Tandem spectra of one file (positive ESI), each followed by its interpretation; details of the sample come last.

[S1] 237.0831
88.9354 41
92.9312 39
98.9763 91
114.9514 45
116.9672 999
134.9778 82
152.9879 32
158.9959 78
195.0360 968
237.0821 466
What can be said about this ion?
Reads as calcium adduct ion (CaC8H21O3S+). It comes off at 1.0 min.

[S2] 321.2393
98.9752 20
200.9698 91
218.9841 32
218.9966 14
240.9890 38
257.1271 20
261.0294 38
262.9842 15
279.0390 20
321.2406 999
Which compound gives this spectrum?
Best ion formula, uncertain: C18H34NaO3+. Another ion of the same compound would help confirm this. It comes off at 1.0 min.

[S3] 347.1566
59.0614 67 C2H7N2+
91.0549 262 C7H7+
118.0894 73
181.1011 97 C14H13+
197.0436 53 C13H9S+
198.1282 235 C14H16N+
285.0174 126
287.0590 69
303.0341 119
347.1597 999 precursor
Identity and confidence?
Likely formula C22H22N2S ([M+H]+, ion C22H23N2S+). Likely class: Benzene and substituted derivatives. This scan alone may not settle the call. It comes off at 1.0 min.
Candidates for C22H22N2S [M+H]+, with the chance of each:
  1,1,3-tribenzylthiourea, S=C(NCc1ccccc1)N(Cc1ccccc1)Cc1ccccc1 (0.21)
  none of these (0.79)

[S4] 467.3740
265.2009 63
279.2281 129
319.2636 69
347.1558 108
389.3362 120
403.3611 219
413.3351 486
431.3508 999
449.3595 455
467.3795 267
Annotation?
Best ion formula, uncertain: C28H51O5+. This scan alone may not settle the call. It comes off at 1.0 min.

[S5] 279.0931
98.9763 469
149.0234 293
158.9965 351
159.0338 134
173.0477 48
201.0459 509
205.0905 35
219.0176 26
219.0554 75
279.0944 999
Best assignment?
Triphenylphosphine oxide, O=P(c1ccccc1)(c1ccccc1)c1ccccc1 or a close isomer (C18H15OP, [M+H]+). It comes off at 1.0 min.

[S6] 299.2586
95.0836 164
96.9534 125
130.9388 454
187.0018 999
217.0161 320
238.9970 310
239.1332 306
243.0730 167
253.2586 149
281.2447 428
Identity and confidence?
Best ion formula, uncertain: C18H35O3+. Some main peaks are unassigned, so the spectrum may be mixed. It comes off at 1.0 min.

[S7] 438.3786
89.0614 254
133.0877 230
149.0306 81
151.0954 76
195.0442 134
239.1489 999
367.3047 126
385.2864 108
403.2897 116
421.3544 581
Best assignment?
Precursor loses NH3 to 421.3544. Small ions: 89.0614 C4H9O2+. It comes off at 1.1 min.

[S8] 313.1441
91.0549 850 C7H7+
119.0877 30
121.0268 57
149.0229 999 C8H5O3+
205.0870 217 C12H13O3+
239.0685 48
295.2291 38
296.1905 43
296.2517 38
313.1462 230 precursor
Identity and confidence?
[M+H]+ of C19H20O4; probably Benzyl butyl phthalate, CCCCOC(=O)c1ccccc1C(=O)OCc1ccccc1 or a near isomer. Likely class: Benzene and substituted derivatives. It comes off at 1.1 min.
Candidates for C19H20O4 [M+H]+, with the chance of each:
  Benzyl butyl phthalate, CCCCOC(=O)c1ccccc1C(=O)OCc1ccccc1 (0.45)
  none of these (0.55)

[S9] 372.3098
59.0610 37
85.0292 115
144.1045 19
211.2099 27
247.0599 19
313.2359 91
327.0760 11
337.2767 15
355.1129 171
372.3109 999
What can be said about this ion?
Best ion formula, uncertain: C21H42NO4+. It comes off at 1.1 min.

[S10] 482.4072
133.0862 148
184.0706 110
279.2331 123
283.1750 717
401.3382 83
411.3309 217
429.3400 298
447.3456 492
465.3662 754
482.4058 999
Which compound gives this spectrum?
Ion formula C25H56NO7+; adduct and structure open. This scan alone may not settle the call. It comes off at 1.1 min.

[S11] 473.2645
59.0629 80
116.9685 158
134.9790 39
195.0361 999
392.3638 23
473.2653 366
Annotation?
Ion formula C22H43NaO7P+; adduct and structure open. Another ion of the same compound would help confirm this. It comes off at 1.2 min.

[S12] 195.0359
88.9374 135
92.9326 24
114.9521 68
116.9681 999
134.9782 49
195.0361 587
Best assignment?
Reads as inorganic or metal-containing ion. It comes off at 1.2 min.

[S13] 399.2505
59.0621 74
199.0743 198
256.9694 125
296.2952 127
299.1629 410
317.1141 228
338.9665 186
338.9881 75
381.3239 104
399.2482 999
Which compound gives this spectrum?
Tentatively Tri(butoxyethyl)phosphate, CCCCOCCOP(=O)(OCCOCCCC)OCCOCCCC or a related isomer (C18H39O7P, [M+H]+). It comes off at 1.2 min.

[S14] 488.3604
89.0593 43
133.0878 49
165.0882 55
177.1062 45
209.1132 55
233.1878 36
321.2386 34
359.2067 233 C18H31O7+
471.3308 467 C26H47O7+ (NH3 lost)
488.3580 999 precursor
Annotation?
Likely CC(C)(C)CC(C)(C)c1ccc(OCCOCCOCCOCCOCCOCCO)cc1 (C26H46O7, [M+NH4]+). Likely class: Benzene and substituted derivatives. It comes off at 1.2 min.
Candidates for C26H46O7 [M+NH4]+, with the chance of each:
  CC(C)(C)CC(C)(C)c1ccc(OCCOCCOCCOCCOCCOCCO)cc1 (0.77)
  none of these (0.23)

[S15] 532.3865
89.0620 30
177.1109 50
233.1819 37
277.2162 58 C18H29O2+
321.2433 34
403.2337 140 C20H35O8+
473.2041 145
476.2357 71
515.3613 360 C28H51O8+ (NH3 lost)
532.3900 999 precursor
What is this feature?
Tentatively CC(C)(C)CC(C)(C)c1ccc(OCCOCCOCCOCCOCCOCCOCCO)cc1 (C28H50O8, [M+NH4]+). Likely class: Benzene and substituted derivatives. This scan alone may not settle the call. It comes off at 1.2 min.
Candidates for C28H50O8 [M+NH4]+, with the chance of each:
  CC(C)(C)CC(C)(C)c1ccc(OCCOCCOCCOCCOCCOCCOCCO)cc1 (0.65)
  CCCCCC(C)(C)c1ccc(OCCOCCOCCOCCOCCOCCOCCO)cc1 (0.04)
  none of these (0.31)

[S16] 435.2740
59.0632 49
165.0139 64
193.0132 869 C9H5O5+
211.0229 77 C9H7O6+
229.0011 54
305.1373 999 C17H21O5+
323.1441 150
374.9384 123
418.3069 58
435.2707 103 precursor
Identity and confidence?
Likely formula C25H38O6 ([M+H]+, ion C25H39O6+). It comes off at 1.2 min.
Candidates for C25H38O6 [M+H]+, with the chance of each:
  2,5-bis(octoxycarbonyl)benzoic acid, CCCCCCCCOC(=O)c1ccc(C(=O)OCCCCCCCC)c(C(=O)O)c1 (0.10)
  2,5-bis(2-ethylhexoxycarbonyl)benzoic acid, CCCCC(CC)COC(=O)c1ccc(C(=O)OCC(CC)CCCC)c(C(=O)O)c1 (0.09)
  2,4-Di-(2-ethylhexyl) trimellitate, CCCCC(CC)COC(=O)c1ccc(C(=O)O)c(C(=O)OCC(CC)CCCC)c1 (0.06)
  3,4-bis(2-ethylhexoxycarbonyl)benzoic acid, CCCCC(CC)COC(=O)c1ccc(C(=O)O)cc1C(=O)OCC(CC)CCCC (0.03)
  none of these (0.72)

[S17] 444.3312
121.0654 129 C8H9O+
133.0849 57
165.0907 130 C10H13O2+
271.1506 98
277.2216 132
315.1810 566 C16H27O6+
371.1655 166
399.2627 106
427.3068 816 C24H43O6+ (NH3 lost)
444.3335 999 precursor
Identity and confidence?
Likely CC(C)(C)CC(C)(C)c1ccc(OCCOCCOCCOCCOCCO)cc1 (C24H42O6, [M+NH4]+). Likely class: Benzene and substituted derivatives. It comes off at 1.2 min.
Candidates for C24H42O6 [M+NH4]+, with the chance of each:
  CC(C)(C)CC(C)(C)c1ccc(OCCOCCOCCOCCOCCO)cc1 (0.72)
  CCCCCC(C)(C)c1ccc(OCCOCCOCCOCCOCCO)cc1 (0.05)
  none of these (0.23)

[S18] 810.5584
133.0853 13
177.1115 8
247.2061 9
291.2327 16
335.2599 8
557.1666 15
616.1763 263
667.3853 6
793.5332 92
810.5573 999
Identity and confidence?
Likely formula C41H76O14 ([M+NH4]+, ion C41H80NO14+). It comes off at 1.3 min.

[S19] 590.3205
104.1074 46 C5H14NO+
133.0885 15
291.2339 17
385.2715 18
407.2570 22
531.2490 495 C27H41NaO7P+ (C3H9N lost)
532.3900 14
545.3416 16
573.4022 69
590.3254 999 precursor
What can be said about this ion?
Probably LPC 22:6, C30H50NO7P, as [M+Na]+. It comes off at 1.3 min.

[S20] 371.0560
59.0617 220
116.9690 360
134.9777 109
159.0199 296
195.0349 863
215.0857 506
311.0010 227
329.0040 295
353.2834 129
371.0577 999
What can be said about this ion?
Reads as metal adduct ion. This scan alone may not settle the call. It comes off at 1.4 min.

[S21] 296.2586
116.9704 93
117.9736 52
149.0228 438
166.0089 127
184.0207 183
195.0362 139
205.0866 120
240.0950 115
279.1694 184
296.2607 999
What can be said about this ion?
Best ion formula, uncertain: C18H34NO2+. This scan alone may not settle the call. Some main peaks are unassigned, so the spectrum may be mixed. It comes off at 1.5 min.

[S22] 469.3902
291.2350 142
349.1640 204
349.3496 105 C24H45O+
367.3595 111 C24H47O2+
397.3423 107
405.3732 73 C27H49O2+ (CH2O2 + H2O lost)
415.3562 812 C28H47O2+ (3 H2O lost)
433.3671 719 C28H49O3+ (2 H2O lost)
451.3793 180 C28H51O4+ (H2O lost)
469.3915 999 precursor
What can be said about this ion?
Likely formula C28H52O5 ([M+H]+, ion C28H53O5+). It comes off at 1.5 min.

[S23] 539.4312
391.3566 185 C26H47O2+
405.3714 110 C27H49O2+
467.3940 100 C32H51O2+ (H8O4 lost)
485.3994 152 C32H53O3+ (3 H2O lost)
486.4099 107
502.3343 78
503.4140 329 C32H55O4+ (2 H2O lost)
504.4138 232
521.4210 999 C32H57O5+ (H2O lost)
539.4264 468 precursor
Which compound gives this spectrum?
Likely formula C32H58O6 ([M+H]+, ion C32H59O6+). It comes off at 1.5 min.
Candidates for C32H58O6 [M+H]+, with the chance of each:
  13,20-dioxodotriacontanedioic acid, O=C(O)CCCCCCCCCCCC(=O)CCCCCCC(=O)CCCCCCCCCCCC(=O)O (0.11)
  none of these (0.89)

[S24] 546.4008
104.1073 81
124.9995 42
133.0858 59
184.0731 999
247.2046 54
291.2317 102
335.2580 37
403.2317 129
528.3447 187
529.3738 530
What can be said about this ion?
Precursor loses NH3 to 529.3738. Small ions: 104.1073 C5H14NO+. It comes off at 1.5 min.

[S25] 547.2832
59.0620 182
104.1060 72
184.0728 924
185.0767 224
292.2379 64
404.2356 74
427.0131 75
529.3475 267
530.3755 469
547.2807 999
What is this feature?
Small ions: 104.1060 C5H14NO+, 59.0620 C2H7N2+. It comes off at 1.6 min.

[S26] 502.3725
89.0608 28
133.0845 42
165.0903 38 C10H13O2+
247.2069 39 C17H27O+
291.2305 82
359.2055 185 C18H31O7+
361.2715 27
443.2748 106
485.3471 458 C27H49O7+ (NH3 lost)
502.3718 999 precursor
Identity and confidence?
Likely formula C27H48O7 ([M+NH4]+, ion C27H52NO7+). Likely class: Benzene and substituted derivatives. It comes off at 1.6 min.
Candidates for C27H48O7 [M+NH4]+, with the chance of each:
  CCCCCCC(C)(C)c1ccc(OCCOCCOCCOCCOCCOCCO)cc1 (0.13)
  CCCCCCCCCc1ccc(OCCOCCOCCOCCOCCOCCO)cc1 (0.12)
  none of these (0.75)

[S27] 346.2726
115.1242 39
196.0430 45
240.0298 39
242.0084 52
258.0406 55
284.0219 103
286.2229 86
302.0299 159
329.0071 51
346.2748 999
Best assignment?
Best ion formula, uncertain: C22H36NO2+. This scan alone may not settle the call. It comes off at 1.7 min.

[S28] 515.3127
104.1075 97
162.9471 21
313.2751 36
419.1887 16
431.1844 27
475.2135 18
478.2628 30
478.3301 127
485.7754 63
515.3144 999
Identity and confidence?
Small ions: 104.1075 C5H14NO+. It comes off at 1.7 min.

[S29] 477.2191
117.0108 59
147.0219 54 C5H8O3P+
165.0312 155 C5H10O4P+
183.0423 230
229.0024 651 C5H11O6P2+
361.0967 27
379.1084 162 C15H25O7P2+ (C7H14 lost)
417.1581 51 C19H31O6P2+ (C3H8O lost)
435.1707 999 C19H33O7P2+ (C3H6 lost)
477.2154 552 precursor
Best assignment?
Best ion formula, uncertain: C22H39O7P2+. Likely class: Benzene and substituted derivatives. It comes off at 1.8 min.

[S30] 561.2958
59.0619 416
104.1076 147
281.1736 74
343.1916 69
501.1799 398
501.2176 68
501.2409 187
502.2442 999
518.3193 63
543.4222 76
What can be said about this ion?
Small ions: 104.1076 C5H14NO+, 59.0619 C2H7N2+. It comes off at 1.8 min.

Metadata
Sample origin: Homo sapiens
Study design: Fasted plasma from bipolar disorder patients and healthy controls was profiled by lipidomics after a 7-day diet journaling period. The aim is to find differences in lipid concentrations between bipolar and control subjects while correcting for diet, age, gender and medication.
Clinical group: healthy control
Method: positive mode QTOF
Material: fasted plasma
Data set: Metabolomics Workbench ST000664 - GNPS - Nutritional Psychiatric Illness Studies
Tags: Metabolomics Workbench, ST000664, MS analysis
